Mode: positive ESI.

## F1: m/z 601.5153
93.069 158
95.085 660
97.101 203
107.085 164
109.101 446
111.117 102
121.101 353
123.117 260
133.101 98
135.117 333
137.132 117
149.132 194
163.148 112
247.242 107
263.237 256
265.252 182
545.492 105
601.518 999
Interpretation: Best ion formula, uncertain: C39H69O4+. Retention 1654 s.
Assigned peaks: 93.069 C7H9+; 95.085 C7H11+; 97.101 C7H13+; 107.085 C8H11+; 109.101 C8H13+; 111.117 C8H15+; 121.101 C9H13+; 123.117 C9H15+; 133.101 C10H13+; 135.117 C10H15+; 137.132 C10H17+; 149.132 C11H17+; 163.148 C12H19+; 247.242 C18H31+; 263.237 C18H31O+; 265.252 C18H33O+; 545.492 C36H65O3+ (loss of C3H4O); 601.518 precursor

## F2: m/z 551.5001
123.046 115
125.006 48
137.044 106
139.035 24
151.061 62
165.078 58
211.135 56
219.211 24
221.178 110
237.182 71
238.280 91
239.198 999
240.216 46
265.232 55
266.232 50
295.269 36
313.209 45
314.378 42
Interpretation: Ion formula C35H67O4+; adduct and structure open. A better scan would help confirm this. Retention 1655 s.

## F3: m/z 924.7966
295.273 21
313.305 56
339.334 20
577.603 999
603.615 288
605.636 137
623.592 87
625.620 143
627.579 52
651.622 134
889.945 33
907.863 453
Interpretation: Ion formula C59H106NO6+; adduct and structure open. A better scan would help confirm this. Retention 1656 s.

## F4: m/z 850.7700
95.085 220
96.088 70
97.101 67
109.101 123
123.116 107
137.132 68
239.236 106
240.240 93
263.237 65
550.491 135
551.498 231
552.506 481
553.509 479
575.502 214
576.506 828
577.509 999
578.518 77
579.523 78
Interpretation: Best ion formula, uncertain: C53H102NO6+. The selected precursor is its M+2 isotope peak. Retention 1658 s.

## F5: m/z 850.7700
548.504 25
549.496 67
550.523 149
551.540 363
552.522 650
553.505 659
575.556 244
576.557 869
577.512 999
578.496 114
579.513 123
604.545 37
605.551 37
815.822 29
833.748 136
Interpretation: Best ion formula, uncertain: C53H102NO6+. The selected precursor is its M+2 isotope peak. Retention 1658 s.

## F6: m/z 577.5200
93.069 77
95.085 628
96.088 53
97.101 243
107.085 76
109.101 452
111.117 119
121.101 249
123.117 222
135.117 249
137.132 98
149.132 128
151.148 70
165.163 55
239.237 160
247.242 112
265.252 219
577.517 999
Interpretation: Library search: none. No confident formula. By mass alone: 165.163 C12H21+, 151.148 C11H19+, 149.132 C11H17+, 137.132 C10H17+, 135.117 C10H15+, 123.117 C9H15+, 121.101 C9H13+, 111.117 C8H15+, 109.101 C8H13+, 107.085 C8H11+, 97.101 C7H13+, 95.085 C7H11+, 93.069 C7H9+. Retention 1658 s.

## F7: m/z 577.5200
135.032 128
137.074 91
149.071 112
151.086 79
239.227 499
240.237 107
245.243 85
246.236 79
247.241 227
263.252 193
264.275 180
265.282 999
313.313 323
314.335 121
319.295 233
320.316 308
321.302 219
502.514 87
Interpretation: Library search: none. No confident formula. By mass alone: 151.086 C8H11N2O+. Retention 1658 s.

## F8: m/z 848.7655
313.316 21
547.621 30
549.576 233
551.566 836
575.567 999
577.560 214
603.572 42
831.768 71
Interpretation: Best ion formula, uncertain: C53H102NO6+. A better scan would help confirm this. Retention 1662 s.

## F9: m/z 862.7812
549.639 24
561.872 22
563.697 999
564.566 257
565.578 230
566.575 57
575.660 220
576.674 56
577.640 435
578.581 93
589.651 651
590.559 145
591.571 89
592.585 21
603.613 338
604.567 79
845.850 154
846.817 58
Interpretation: Best ion formula, uncertain: C54H104NO6+. Retention 1662 s.

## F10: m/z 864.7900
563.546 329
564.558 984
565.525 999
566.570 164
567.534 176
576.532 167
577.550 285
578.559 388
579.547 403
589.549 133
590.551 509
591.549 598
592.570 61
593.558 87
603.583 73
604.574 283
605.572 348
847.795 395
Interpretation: Best ion formula, uncertain: C54H104NO6+. The selected precursor is its M+2 isotope peak. Retention 1664 s.

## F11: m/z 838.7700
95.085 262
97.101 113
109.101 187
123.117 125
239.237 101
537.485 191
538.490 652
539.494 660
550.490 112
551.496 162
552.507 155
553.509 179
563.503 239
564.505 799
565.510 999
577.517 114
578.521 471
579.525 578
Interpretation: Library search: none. No confident formula. By mass alone: 123.117 C9H15+, 109.101 C8H13+, 97.101 C7H13+, 95.085 C7H11+. Retention 1666 s.

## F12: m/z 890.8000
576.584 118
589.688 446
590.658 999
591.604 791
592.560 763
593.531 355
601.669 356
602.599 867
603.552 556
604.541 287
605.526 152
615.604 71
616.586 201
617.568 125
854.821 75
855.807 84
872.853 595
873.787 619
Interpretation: Best ion formula, uncertain: C56H106NO6+. The selected precursor is its M+2 isotope peak. Retention 1667 s.

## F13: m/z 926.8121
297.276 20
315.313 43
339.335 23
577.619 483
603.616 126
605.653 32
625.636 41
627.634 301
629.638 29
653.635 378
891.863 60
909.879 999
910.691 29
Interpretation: Best ion formula, uncertain: C59H108NO6+. Retention 1668 s.

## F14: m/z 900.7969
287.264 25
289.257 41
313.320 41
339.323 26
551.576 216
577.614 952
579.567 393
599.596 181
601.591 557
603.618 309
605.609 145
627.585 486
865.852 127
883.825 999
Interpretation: Best ion formula, uncertain: C57H106NO6+. Retention 1671 s.

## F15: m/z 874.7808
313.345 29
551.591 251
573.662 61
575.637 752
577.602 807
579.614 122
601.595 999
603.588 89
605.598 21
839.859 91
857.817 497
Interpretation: Best ion formula, uncertain: C55H104NO6+. Retention 1671 s.

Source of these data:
Organism: Homo sapiens
Acquired on: LTQ Velos ETD
Study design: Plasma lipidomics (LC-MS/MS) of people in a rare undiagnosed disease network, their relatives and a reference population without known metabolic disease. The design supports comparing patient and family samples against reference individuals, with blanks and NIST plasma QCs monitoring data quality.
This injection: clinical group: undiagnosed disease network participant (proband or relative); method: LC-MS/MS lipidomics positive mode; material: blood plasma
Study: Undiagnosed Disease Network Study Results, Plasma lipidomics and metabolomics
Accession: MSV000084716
